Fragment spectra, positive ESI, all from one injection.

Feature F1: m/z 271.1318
strong (>30%): 149.0595 [C9H9O2+ from *C(=O)c1ccc(OCC)cc1] 271.1326 [C17H19O3+ precursor]
medium (5-30%): 121.0281 [C7H5O2+ (loss of C10H14O)] 243.1017 [C15H15O3+ (loss of C2H4)]
weak (<5%): 128.9532
Which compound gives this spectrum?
Likely bis(4-ethoxyphenyl)methanone, CCOc1ccc(C(=O)c2ccc(OCC)cc2)cc1 (C17H18O3, [M+H]+). Likely class: Benzene and substituted derivatives. Retention time: 657 s.
Candidates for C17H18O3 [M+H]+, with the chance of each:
bis(4-ethoxyphenyl)methanone, CCOc1ccc(C(=O)c2ccc(OCC)cc2)cc1: 0.75
bis(3-ethyl-4-hydroxyphenyl)methanone, CCc1cc(C(=O)c2ccc(O)c(CC)c2)ccc1O: 0.03
not listed: 0.22

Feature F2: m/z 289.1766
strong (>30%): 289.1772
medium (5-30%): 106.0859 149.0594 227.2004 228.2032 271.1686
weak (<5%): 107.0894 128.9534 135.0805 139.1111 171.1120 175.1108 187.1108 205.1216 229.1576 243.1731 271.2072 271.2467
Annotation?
Losses from the precursor: CH2O2 to 243.1731. Fragments with one fitting formula: 135.0805 C9H11O+, 106.0859 C4H12NO2+. Retention time: 607 s.

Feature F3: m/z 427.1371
strong (>30%): 149.0230 [C8H5O3+] 193.0493 [C10H9O4+] 217.0855 [C13H13O3+] 341.0647 [C18H13O7+ (loss of C5H10O)]
medium (5-30%): 128.9532 261.1116 [C15H17O4+ (loss of C8H6O4)] 359.0752 [C18H15O8+ (loss of C5H8)] 427.1381 [C23H23O8+ precursor]
weak (<5%): 104.1070 111.0436 164.9194 184.0738 199.0745 297.0378
Best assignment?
Ion C23H23O8+, likely [M+H]+ of C23H22O8; structure open. Retention time: 677 s.

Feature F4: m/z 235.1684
strong (>30%): 235.1685 [C15H23O2+ precursor]
medium (5-30%): 97.1007 [C7H13+ (loss of C8H10O2)] 128.9532 151.0751 [C9H11O2+ (loss of C6H12)] 165.0907 [C10H13O2+ (loss of C5H10)] 179.1066 [C11H15O2+ (loss of C4H8)] 193.0201
weak (<5%): 123.0437 [C7H7O2+ (loss of C8H16)] 135.0803 [C9H11O+ (loss of C6H12O)] 137.0594 [C8H9O2+ (loss of C7H14)] 156.9990 161.0959 [C11H13O+ (loss of C4H10O)] 175.1119 [C12H15O+ (loss of C3H8O)] 189.1637 [C14H21+ (loss of CH2O2)] 193.1222 [C12H17O2+ (loss of C3H6)] 207.1741 [C14H23O+ (loss of CO)] 217.1585 [C15H21O+ (loss of H2O)] 217.1939
Which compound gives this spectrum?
Ion C15H23O2+, likely [M+H]+ of C15H22O2; structure open. Retention time: 710 s.

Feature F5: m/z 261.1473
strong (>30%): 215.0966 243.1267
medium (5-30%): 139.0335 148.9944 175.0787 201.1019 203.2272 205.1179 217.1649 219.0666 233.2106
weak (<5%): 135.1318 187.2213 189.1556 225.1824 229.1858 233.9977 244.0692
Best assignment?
Composition C16H21O3+; not identified further. A better scan would help confirm this. Some main peaks are unassigned, so the spectrum may be mixed. Retention time: 579 s.

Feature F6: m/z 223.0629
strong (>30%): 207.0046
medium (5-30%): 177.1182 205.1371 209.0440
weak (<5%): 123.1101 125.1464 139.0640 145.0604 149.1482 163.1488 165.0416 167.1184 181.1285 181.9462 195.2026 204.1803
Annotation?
Likely siloxane background ion. A better scan would help confirm this. Retention time: 665 s.

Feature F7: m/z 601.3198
strong (>30%): 111.0437 [C6H7O2+] 129.0544 [C6H9O3+] 183.1013 [C10H15O3+] 201.1118 [C10H17O4+]
medium (5-30%): 101.0594 [C5H9O2+] 255.1587 [C14H23O4+] 401.2156 [C20H33O8+]
weak (<5%): 147.0651 [C6H11O4+] 311.1479 329.1592 460.4104 542.4521
What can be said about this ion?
Likely (AA-BD)3 cyclic, O=C1CCCCC(=O)OCCCCOC(=O)CCCCC(=O)OCCCCOC(=O)CCCCC(=O)OCCCCO1 (C30H48O12, [M+H]+). Likely class: Carboxylic acids and derivatives. Retention time: 535 s.
Candidates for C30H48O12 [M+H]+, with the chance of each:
(AA-BD)3 cyclic, O=C1CCCCC(=O)OCCCCOC(=O)CCCCC(=O)OCCCCOC(=O)CCCCC(=O)OCCCCO1: 0.81
not listed: 0.19

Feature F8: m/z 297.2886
strong (>30%): 99.0913 [C5H11N2+ (loss of C13H26O)] 140.1432 [C9H18N+ (loss of C9H19NO)] 297.2896 [C18H37N2O+ precursor]
medium (5-30%): 123.1166 [C9H15+ (loss of C9H22N2O)] 155.1541 [C9H19N2+ (loss of C9H18O)]
weak (<5%): 98.0960 [C6H12N+ (loss of C12H25NO)] 105.0333 112.0754 [C6H10NO+ (loss of C12H27N)] 133.0647 147.0801 158.1538 [C9H20NO+ (loss of C9H17N)] 169.1332 [C9H17N2O+ (loss of C9H20)] 175.0750 177.0907 183.1493 [C10H19N2O+ (loss of C8H18)] 222.2213 224.2008 [C14H26NO+ (loss of C4H11N)] 279.2314
What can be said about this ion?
Ion C18H37N2O+, likely [M+H]+ of C18H36N2O; structure open. Retention time: 565 s.
Candidates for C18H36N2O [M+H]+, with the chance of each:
N-(2,2,6,6-tetramethylpiperidin-4-yl)nonanamide, CCCCCCCCC(=O)NC1CC(C)(C)NC(C)(C)C1: 0.16
CC1(C)CC(OC2CC(C)(C)NC(C)(C)C2)CC(C)(C)N1: 0.14
CC1(C)CCCC(C)(C)N1N1C(C)(C)CC(O)CC1(C)C: 0.10
not listed: 0.60

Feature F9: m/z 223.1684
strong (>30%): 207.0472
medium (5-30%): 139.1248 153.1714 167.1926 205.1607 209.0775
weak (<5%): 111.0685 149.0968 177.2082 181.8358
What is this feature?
Likely siloxane background ion. A better scan would help confirm this. Retention time: 727 s.

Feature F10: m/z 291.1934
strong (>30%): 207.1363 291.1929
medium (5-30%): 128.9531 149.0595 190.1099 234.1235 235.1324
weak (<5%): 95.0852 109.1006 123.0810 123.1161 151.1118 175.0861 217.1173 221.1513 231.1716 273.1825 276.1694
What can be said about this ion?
Losses from the precursor: C4H8 to 235.1324. Fragments with one fitting formula: 151.1118 C10H15O+, 123.1161 C9H15+, 123.0810 C8H11O+, 109.1006 C8H13+, 95.0852 C7H11+. Retention time: 633 s.

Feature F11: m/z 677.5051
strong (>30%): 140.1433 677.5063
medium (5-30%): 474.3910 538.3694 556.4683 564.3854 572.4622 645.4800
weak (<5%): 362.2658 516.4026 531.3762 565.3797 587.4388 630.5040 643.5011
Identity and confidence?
Losses from the precursor: CH4O to 645.4800. Fragments with one fitting formula: 140.1433 C9H18N+. Retention time: 660 s.

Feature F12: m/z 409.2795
strong (>30%): 140.1068 [C8H14NO+]
medium (5-30%): 128.9538 137.0982 141.1330 274.1138 349.3518 356.2937 357.2780 386.3575
What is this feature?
Best ion formula, uncertain: C21H37N4O4+. This ion alone may not settle the call. Retention time: 604 s.

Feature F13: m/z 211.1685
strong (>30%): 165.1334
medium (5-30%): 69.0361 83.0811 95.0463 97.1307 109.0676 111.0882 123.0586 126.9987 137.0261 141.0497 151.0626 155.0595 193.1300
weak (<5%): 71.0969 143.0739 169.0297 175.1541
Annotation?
Best ion formula, uncertain: C13H23O2+. A better scan would help confirm this. Some main peaks are unassigned, so the spectrum may be mixed. Retention time: 683 s.

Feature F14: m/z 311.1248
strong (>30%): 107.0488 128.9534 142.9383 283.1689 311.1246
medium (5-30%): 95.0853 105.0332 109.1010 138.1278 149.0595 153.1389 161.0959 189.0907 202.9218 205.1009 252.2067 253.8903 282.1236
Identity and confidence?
Fragments with one fitting formula: 153.1389 C9H17N2+, 138.1278 C9H16N+, 109.1010 C8H13+, 95.0853 C7H11+. Retention time: 613 s.

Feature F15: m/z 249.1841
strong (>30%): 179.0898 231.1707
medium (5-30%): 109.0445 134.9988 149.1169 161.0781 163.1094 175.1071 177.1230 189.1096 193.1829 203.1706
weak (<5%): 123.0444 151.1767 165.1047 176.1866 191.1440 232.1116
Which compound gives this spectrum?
Composition C16H25O2+; not identified further. A better scan would help confirm this. Retention time: 583 s.

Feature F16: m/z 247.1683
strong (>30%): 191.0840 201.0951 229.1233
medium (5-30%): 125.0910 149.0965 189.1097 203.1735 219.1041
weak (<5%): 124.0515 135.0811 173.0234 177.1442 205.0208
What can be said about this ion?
Composition C16H23O2+; not identified further. A better scan would help confirm this. Some main peaks are unassigned, so the spectrum may be mixed. Retention time: 527 s.

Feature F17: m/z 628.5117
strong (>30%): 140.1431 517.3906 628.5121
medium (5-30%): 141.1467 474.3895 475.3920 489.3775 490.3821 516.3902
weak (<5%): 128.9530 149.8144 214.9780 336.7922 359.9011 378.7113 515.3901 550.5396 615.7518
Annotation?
Formula candidates: C36H70NO7+ 0.14. Fragments with one fitting formula: 140.1431 C9H18N+. Retention time: 711 s.

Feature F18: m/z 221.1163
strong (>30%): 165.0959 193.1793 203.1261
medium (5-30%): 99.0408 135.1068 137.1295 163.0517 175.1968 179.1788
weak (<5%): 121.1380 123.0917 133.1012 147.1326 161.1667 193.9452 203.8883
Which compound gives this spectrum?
Composition C13H17O3+; not identified further. A better scan would help confirm this. Some main peaks are unassigned, so the spectrum may be mixed. Retention time: 637 s.

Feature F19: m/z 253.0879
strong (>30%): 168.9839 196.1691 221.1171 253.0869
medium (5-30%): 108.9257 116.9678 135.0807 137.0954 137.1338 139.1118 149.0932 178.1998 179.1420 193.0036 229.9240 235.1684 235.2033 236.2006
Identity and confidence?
Fragments with one fitting formula: 139.1118 C9H15O+, 135.0807 C9H11O+. Retention time: 705 s.

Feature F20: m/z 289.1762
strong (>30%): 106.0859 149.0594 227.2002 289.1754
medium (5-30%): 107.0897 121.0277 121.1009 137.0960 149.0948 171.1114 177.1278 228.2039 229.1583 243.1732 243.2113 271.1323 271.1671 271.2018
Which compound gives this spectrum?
Losses from the precursor: H2O to 271.1671. Fragments with one fitting formula: 137.0960 C9H13O+, 121.1009 C9H13+, 106.0859 C4H12NO2+. Retention time: 542 s.

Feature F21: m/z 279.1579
strong (>30%): 149.0230 [C8H5O3+ (loss of C8H18O)] 279.1543
medium (5-30%): 109.1010 [C8H13+ (loss of C8H10O4)] 121.1010 [C9H13+ (loss of C7H10O4)] 123.1164 [C9H15+ (loss of C7H8O4)] 135.1165 [C10H15+ (loss of C6H8O4)] 137.0957 [C9H13O+ (loss of C7H10O3)] 149.0597 [C9H9O2+ (loss of C7H14O2)] 151.1121 [C10H15O+ (loss of C6H8O3)] 151.1495 163.1107 [C11H15O+ (loss of C5H8O3)] 221.1513 229.1635 233.1534 [C15H21O2+ (loss of CH2O2)] 243.1720 261.1420 261.1841 261.2202
Annotation?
Ion C16H23O4+, likely [M+H]+ of C16H22O4; structure open. Likely class: Benzene and substituted derivatives. Retention time: 517 s.

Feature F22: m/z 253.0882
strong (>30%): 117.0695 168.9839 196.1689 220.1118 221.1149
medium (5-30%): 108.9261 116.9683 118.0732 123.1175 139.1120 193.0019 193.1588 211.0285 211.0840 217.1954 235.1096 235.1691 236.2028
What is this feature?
Fragments with one fitting formula: 139.1120 C9H15O+, 117.0695 C9H9+. Retention time: 576 s.

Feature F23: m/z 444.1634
strong (>30%): 427.1370 [C23H23O8+ (loss of NH3)]
medium (5-30%): 100.9381 104.8556 118.1124 123.1458 128.9538 150.8387 193.0491 [C10H9O4+] 217.0856 [C13H13O3+] 230.1370 [C11H20NO4+] 243.9287 274.9189 319.6850 338.7821 341.0653 [C18H13O7+ (loss of C5H13NO)] 380.1842
What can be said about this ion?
Best ion formula, uncertain: C23H26NO8+. Retention time: 595 s.

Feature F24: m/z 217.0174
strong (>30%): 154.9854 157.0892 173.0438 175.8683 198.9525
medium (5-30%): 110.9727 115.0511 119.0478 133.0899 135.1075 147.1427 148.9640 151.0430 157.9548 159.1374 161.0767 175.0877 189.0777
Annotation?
Unknown. Retention time: 593 s.

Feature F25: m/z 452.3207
strong (>30%): 145.1222 [C8H17O2+ from *CCOCCOCCCC] 155.0702 [C8H11O3+] 163.1326 [C8H19O3+ from *OCCOCCOCCCC] 217.1066 [C10H17O5+] 255.1589 317.1951
medium (5-30%): 107.0698 [C4H11O3+] 128.9531 157.0858 [C8H13O3+] 173.0809 [C8H13O4+] 261.1331 273.1700
weak (<5%): 101.0961 [C6H13O+ from *CCOCCCC] 111.0439 [C6H7O2+] 251.1765 284.9060
What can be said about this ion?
Likely Bis[2-(2-butoxyethoxy)ethyl] hexandioate, CCCCOCCOCCOC(=O)CCCCC(=O)OCCOCCOCCCC (C22H42O8, [M+NH4]+). Retention time: 678 s.
Candidates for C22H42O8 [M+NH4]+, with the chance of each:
Bis[2-(2-butoxyethoxy)ethyl] hexandioate, CCCCOCCOCCOC(=O)CCCCC(=O)OCCOCCOCCCC: 0.72
bis[2-[2-(2-methylpropoxy)ethoxy]ethyl] hexanedioate, CC(C)COCCOCCOC(=O)CCCCC(=O)OCCOCCOCC(C)C: 0.07
bis[2-(2-butoxyethoxy)ethyl] 3-methylpentanedioate, CCCCOCCOCCOC(=O)CC(C)CC(=O)OCCOCCOCCCC: 0.03
not listed: 0.18

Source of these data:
Organism: Homo sapiens
Mass spectrometer: LTQ Orbitrap Velos
Preparation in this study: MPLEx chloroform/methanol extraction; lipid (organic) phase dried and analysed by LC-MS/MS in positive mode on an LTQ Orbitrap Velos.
Time: 0 hours
Treatment: icMERS-CoV infection
Material: Calu-3 2B4 cells
Method: lipidomics, positive mode
Dataset: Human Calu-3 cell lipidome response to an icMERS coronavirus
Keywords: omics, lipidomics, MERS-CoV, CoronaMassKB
